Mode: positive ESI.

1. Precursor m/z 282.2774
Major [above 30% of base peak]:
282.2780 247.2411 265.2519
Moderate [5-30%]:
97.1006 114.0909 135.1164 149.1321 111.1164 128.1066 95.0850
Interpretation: Precursor loses NH3 to 265.2519, H2O + NH3 to 247.2411. Fragments: 265.2519 C18H33O+, 247.2411 C18H31+, 149.1321 C11H17+, 135.1164 C10H15+, 114.0909 C6H12NO+, 97.1006 C7H13+. Tentatively the lipid FA 18:1 amide (C18H35NO, [M+H]+). Retention time: 4.5 min.

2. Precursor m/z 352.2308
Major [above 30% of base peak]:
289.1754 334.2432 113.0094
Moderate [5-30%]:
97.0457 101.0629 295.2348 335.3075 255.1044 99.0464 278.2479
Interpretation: The ion is C16H34NO7+. A better scan would help confirm this. Some main peaks are unassigned, so the spectrum may be mixed. Retention time: 4.5 min.

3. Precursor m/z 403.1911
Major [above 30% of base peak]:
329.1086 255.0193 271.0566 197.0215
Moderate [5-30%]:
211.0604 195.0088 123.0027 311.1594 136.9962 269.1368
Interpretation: Ion formula probably C17H32NaO9+. A better scan would help confirm this. Some main peaks are unassigned, so the spectrum may be mixed. Retention time: 4.6 min.

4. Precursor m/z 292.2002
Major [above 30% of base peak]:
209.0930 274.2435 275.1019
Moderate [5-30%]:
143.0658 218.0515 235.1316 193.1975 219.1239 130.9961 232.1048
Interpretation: Ion formula probably C16H26N3O2+. A better scan would help confirm this. Some main peaks are unassigned, so the spectrum may be mixed. Retention time: 4.7 min.

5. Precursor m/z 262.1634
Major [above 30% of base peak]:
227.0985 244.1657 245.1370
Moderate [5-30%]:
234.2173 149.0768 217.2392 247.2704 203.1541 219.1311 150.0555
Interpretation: Precursor loses NH3 to 245.1370. Ion formula probably C12H24NO5+. Some main peaks are unassigned, so the spectrum may be mixed. Retention time: 4.8 min.

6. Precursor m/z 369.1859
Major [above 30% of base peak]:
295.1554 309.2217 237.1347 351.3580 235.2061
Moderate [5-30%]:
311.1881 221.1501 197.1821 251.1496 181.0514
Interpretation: Ion formula probably C17H30NaO7+. A better scan would help confirm this. Retention time: 4.9 min.

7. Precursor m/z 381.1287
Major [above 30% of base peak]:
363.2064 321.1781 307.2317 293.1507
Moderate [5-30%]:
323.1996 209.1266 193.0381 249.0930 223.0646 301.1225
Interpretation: Ion formula probably C20H22NaO6+. Retention time: 4.9 min.

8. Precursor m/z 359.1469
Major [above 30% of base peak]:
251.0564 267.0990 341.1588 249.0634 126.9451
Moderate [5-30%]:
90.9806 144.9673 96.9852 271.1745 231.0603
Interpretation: The ion is C20H23O6+. A better scan would help confirm this. Some main peaks are unassigned, so the spectrum may be mixed. Retention time: 4.9 min.

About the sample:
Species: Homo sapiens
Instrument: LTQ Orbitrap Velos
Time: 0 hours
Material: Calu-3 2B4 cells
Method: lipidomics, positive mode
Treatment: MERS-CoV delta16 mutant infection
Dataset: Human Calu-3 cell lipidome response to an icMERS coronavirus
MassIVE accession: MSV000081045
